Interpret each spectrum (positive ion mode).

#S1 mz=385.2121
very strong [over 60%]: 220.133 [C13H18NO2+]
strong [25 to 60%]: 107.049 [C7H7O+]	149.059 [C9H9O2+]	237.159 [C13H21N2O2+]
medium [5 to 25%]: 72.081 [C4H10N+]	121.064 [C8H9O+]	221.136	238.162
-> Composition C22H29N2O4+; not identified further. A better scan would help confirm this. (p = 0.98). RT 232 s.

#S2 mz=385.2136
very strong [over 60%]: 180.102 [C10H14NO2+]
strong [25 to 60%]: 220.132 [C13H18NO2+]
medium [5 to 25%]: 107.049 [C7H7O+]	181.105	237.159 [C13H21N2O2+]	283.097 [C17H15O4+]	385.217
weak [up to 5%]: 120.080 [C8H10N+]	149.059 [C9H9O2+]
-> Composition C22H29N2O4+; not identified further. A better scan would help confirm this. (p = 0.96). RT 226 s.

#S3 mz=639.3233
very strong [over 60%]: 236.113 [C9H18NO6+]	263.139
strong [25 to 60%]: 116.070 [C5H10NO2+]	265.154	295.166	313.176	323.160	331.186	341.172	349.197	377.191
medium [5 to 25%]: 120.081 [C8H10N+]	187.144 [C9H19N2O2+]	200.092 [C9H14NO4+]	215.139 [C10H19N2O3+]	218.102 [C9H16NO5+]	227.138 [C11H19N2O3+]	251.139	264.142	269.150	279.134	293.150	297.144	314.179	359.181	440.218 [C17H34N3O10+]	470.229 [C18H36N3O11+]	524.260 [C25H38N3O9+]
-> Ion C30H47N4O11+, likely [M+H]+ of C30H46N4O11; structure open. A better scan would help confirm this. (p = 0.84). RT 211 s.
Candidates for C30H46N4O11 [M+H]+, with the chance of each: CC(C)CC(NC(=O)C(NCC(=O)C(O)C(O)C(O)CO)C(C)O)C(=O)NC(Cc1ccccc1)C(=O)N1CCCC1C(=O)O (in silico), p=7%; CCC(C)C(NC(=O)C(NCC(=O)C(O)C(O)C(O)CO)C(C)O)C(=O)NC(Cc1ccccc1)C(=O)N1CCCC1C(=O)O (in silico), p=7%; not listed, p=86%

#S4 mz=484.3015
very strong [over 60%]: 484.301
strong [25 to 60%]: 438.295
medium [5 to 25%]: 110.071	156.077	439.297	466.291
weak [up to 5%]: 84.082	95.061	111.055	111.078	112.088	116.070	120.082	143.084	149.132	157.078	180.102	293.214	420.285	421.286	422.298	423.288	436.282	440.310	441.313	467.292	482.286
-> Mass differences fit H2O to 466.291, CO2 to 440.310, CH2O2 to 438.295, CH2O2 + H2O to 420.285. Small ions: 111.055 C5H7N2O+, 95.061 C5H7N2+. Tentative formulas, best first: C24H42N3O7+ (90% of fragment height). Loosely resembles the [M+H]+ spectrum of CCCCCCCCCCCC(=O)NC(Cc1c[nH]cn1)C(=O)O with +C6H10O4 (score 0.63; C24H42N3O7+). RT 236 s.

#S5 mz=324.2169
very strong [over 60%]: 133.100 [C10H13+]
strong [25 to 60%]: 86.097 [C5H12N+]	91.054 [C7H7+]	105.068 [C8H9+]	108.081 [C7H10N+]	119.085 [C9H11+]	124.076 [C7H10NO+]	131.086 [C10H11+]	147.116 [C11H15+]	180.102 [C10H14NO2+]
medium [5 to 25%]: 93.070 [C7H9+]	95.085 [C7H11+]	107.049 [C7H7O+]	109.067	123.081 [C8H11O+]	132.083	132.103 [C6H14NO2+]	138.092 [C8H12NO+]	143.084 [C11H11+]	145.101 [C11H13+]	147.081 [C10H11O+]	149.096 [C10H13O+]	157.102	160.076 [C10H10NO+]	166.086 [C9H12NO2+]	168.100 [C9H14NO2+]	175.110 [C12H15O+]	223.142
-> Ion formula probably C18H30NO4+. (p = 0.54). RT 229 s.
Candidates for C18H29NO4 [M+H]+, with the chance of each: JA-L-Ile, CCC=CCC1C(=O)CCC1CC(=O)NC(C(=O)O)C(C)CC, p=15%; not listed, p=85%

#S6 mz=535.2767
very strong [over 60%]: 245.149 [C11H21N2O4+]	263.139
strong [25 to 60%]: 116.070 [C5H10NO2+]	120.081 [C8H10N+]	132.066 [C5H10NO3+]	225.159 [C12H21N2O2+]	273.144
medium [5 to 25%]: 86.097 [C5H12N+]	112.076 [C6H10NO+]	130.086 [C6H12NO2+]	243.171	246.152	253.155	264.142	271.163 [C13H23N2O4+]	274.147
weak [up to 5%]: 86.060 [C4H8NO+]	159.077 [C6H11N2O3+]	227.137 [C11H19N2O3+]	533.261
-> Ion C26H39N4O8+, likely [M+H]+ of C26H38N4O8; structure open. A better scan would help confirm this. (p = 0.85). RT 218 s.

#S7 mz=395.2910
very strong [over 60%]: 342.242 [C22H32NO2+ (2 H2O + NH3 lost)]	359.269 [C22H35N2O2+ (2 H2O lost)]	377.279 [C22H37N2O3+ (H2O lost)]
strong [25 to 60%]: 107.085 [C8H11+]	121.101 [C9H13+]	147.080 [C10H11O+]	175.075 [C11H11O2+]	201.091 [C13H13O2+]	215.105 [C14H15O2+]	243.175	271.169	360.264	395.290 [C22H39N2O4+ precursor]
medium [5 to 25%]: 93.070 [C7H9+]	120.081 [C8H10N+]	129.068 [C10H9+]	131.084 [C10H11+]	147.117 [C11H15+]	159.080 [C11H11O+]	163.076 [C10H11O2+]	173.095 [C12H13O+]	183.116 [C14H15+]	187.113 [C13H15O+]	197.094 [C14H13O+]	225.163	253.158	343.244	378.281
-> Ion formula probably C22H39N2O4+. (p = 0.72). RT 233 s.

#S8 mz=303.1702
very strong [over 60%]: 180.101 [C10H14NO2+]
medium [5 to 25%]: 96.081 [C6H10N+]	120.081 [C8H10N+]	121.088	124.075 [C7H10NO+]	138.091 [C8H12NO+]	162.055 [C9H8NO2+]	181.105
weak [up to 5%]: 106.065 [C7H8N+]	162.091 [C10H12NO+]
-> Ion formula probably C17H23N2O3+. A better scan would help confirm this. (p = 0.67). RT 217 s.

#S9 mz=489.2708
very strong [over 60%]: 199.144 [C10H19N2O2+]
strong [25 to 60%]: 120.080 [C8H10N+]	227.139	263.138 [C14H19N2O3+]
medium [5 to 25%]: 86.097 [C5H12N+]	98.097 [C6H12N+]	116.070 [C5H10NO2+]	136.075 [C8H10NO+]	145.061 [C5H9N2O3+]	171.149 [C9H19N2O+]	200.148	231.134
weak [up to 5%]: 117.072
-> Ion formula probably C25H37N4O6+. (p = 0.54). RT 212 s.

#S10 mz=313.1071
very strong [over 60%]: 225.091 [C15H13O2+ (C3H4O3 lost)]	249.090 [C17H13O2+ (CH2O2 + H2O lost)]	267.102 [C17H15O3+ (CH2O2 lost)]
strong [25 to 60%]: 221.096 [C16H13O+ (C2H4O4 lost)]	295.096 [C18H15O4+ (H2O lost)]
medium [5 to 25%]: 107.050 [C7H7O+]	173.059 [C11H9O2+]	179.084 [C14H11+]	197.096 [C14H13O+]	207.080 [C15H11O+]	210.068	211.074 [C14H11O2+]	222.099	226.094	239.107 [C16H15O2+ (C2H2O3 lost)]	250.093	253.086 [C16H13O3+ (C2H4O2 lost)]	268.103	271.096 [C16H15O4+ (C2H2O lost)]	277.085 [C18H13O3+ (2 H2O lost)]
weak [up to 5%]: 119.048 [C8H7O+]	145.064 [C10H9O+]	182.073	183.080 [C13H11O+]	203.085 [C16H11+]	223.074 [C15H11O2+ (C3H6O3 lost)]	231.081 [C17H11O+ (CH6O4 lost)]	296.098
-> Ion C18H17O5+, likely [M+H]+ of C18H16O5; structure open. (p = 0.90). RT 231 s.

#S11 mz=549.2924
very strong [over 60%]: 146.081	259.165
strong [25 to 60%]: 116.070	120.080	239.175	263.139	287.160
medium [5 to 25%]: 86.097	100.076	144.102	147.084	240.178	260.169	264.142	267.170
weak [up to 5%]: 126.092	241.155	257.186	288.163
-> Small ions: 116.070 C5H10NO2+, 86.097 C5H12N+. RT 219 s.

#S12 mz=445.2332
very strong [over 60%]: 137.059 [C8H9O2+]	250.143 [C14H20NO3+]	267.170
medium [5 to 25%]: 72.081 [C4H10N+]	84.081 [C5H10N+]	95.087 [C7H11+]	109.101 [C8H13+]	118.085 [C5H12NO2+]	119.085 [C9H11+]	120.080 [C8H10N+]	133.102 [C10H13+]	135.118 [C10H15+]	140.071 [C7H10NO2+]	171.117 [C13H15+]	179.070 [C10H11O3+]	180.101 [C10H14NO2+]	197.130	206.117 [C12H16NO2+]	215.135	251.145	252.184	253.155	268.173	269.191 [C19H25O+]	270.191	288.211	443.218	443.262
-> Ion formula probably C24H33N2O6+. (p = 0.66). RT 234 s.
Candidates for C24H32N2O6 [M+H]+, with the chance of each: JBIR-94, COc1cc(CCC(=O)NCCCCNC(=O)CCc2ccc(O)c(OC)c2)ccc1O, p=40%; not listed, p=60%

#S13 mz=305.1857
very strong [over 60%]: 180.102 [C10H14NO2+]
medium [5 to 25%]: 83.086 [C6H11+]	120.081 [C8H10N+]	121.088	124.074 [C7H10NO+]	126.091 [C7H12NO+]	138.091 [C8H12NO+]	144.138 [C8H18NO+]	181.106
weak [up to 5%]: 121.065 [C8H9O+]	166.084 [C9H12NO2+]
-> Ion formula probably C17H25N2O3+. A better scan would help confirm this. (p = 0.81). RT 224 s.

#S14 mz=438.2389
very strong [over 60%]: 147.044 [C9H7O2+]	204.102 [C12H14NO2+]
strong [25 to 60%]: 225.091 [C15H13O2+]	292.202
medium [5 to 25%]: 72.082 [C4H10N+]	97.077 [C5H9N2+]	98.060 [C5H8NO+]	114.099	115.086 [C5H11N2O+]	119.048 [C8H7O+]	120.081 [C8H10N+]	130.086 [C6H12NO2+]	148.048	157.108	205.103	221.128 [C12H17N2O2+]	226.093	265.085 [C17H13O3+]	267.100 [C17H15O3+]	275.175 [C16H23N2O2+]	285.113 [C17H17O4+]	291.064	293.205	323.092	348.122	419.198	436.223	438.238 [C25H32N3O4+ precursor]
-> [M+H]+ of C25H31N3O4; probably Dicoumaroyl Spermidine, O=C(C=Cc1ccc(O)cc1)NCCCCNCCCNC(=O)C=Cc1ccc(O)cc1 or a near isomer. (p = 0.72). RT 211 s.
Candidates for C25H31N3O4 [M+H]+, with the chance of each: Dicoumaroyl Spermidine, O=C(C=Cc1ccc(O)cc1)NCCCCNCCCNC(=O)C=Cc1ccc(O)cc1, p=47%; O=C1CC(c2ccc(O)cc2)NCCCN(C(=O)C=Cc2ccc(O)cc2)CCCCN1, p=18%; not listed, p=35%

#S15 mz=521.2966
very strong [over 60%]: 118.086 [C5H12NO2+]	231.170 [C11H23N2O3+]
strong [25 to 60%]: 116.070 [C5H10NO2+]	259.165	263.138 [C14H19N2O3+]
medium [5 to 25%]: 100.076 [C5H10NO+]	119.089	120.080 [C8H10N+]	232.174	406.235
weak [up to 5%]: 128.069 [C6H10NO2+]	145.097 [C6H13N2O2+]	233.166 [C14H21N2O+]	241.153 [C12H21N2O3+]	260.169	421.306 [C24H41N2O4+ (C2N2O3 lost)]
-> Ion C26H41N4O7+, likely [M+H]+ of C26H40N4O7; structure open. Likely class: Carboxylic acids and derivatives. A better scan would help confirm this. (p = 0.92). RT 214 s.

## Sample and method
Source: Mus musculus
Acquired on: maXis
Preparation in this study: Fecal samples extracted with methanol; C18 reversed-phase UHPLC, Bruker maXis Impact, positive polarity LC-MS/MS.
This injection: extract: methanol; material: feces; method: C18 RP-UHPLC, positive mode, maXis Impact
Title: SEED Mouse Fecal
Tags: mouse, fecal, SEED
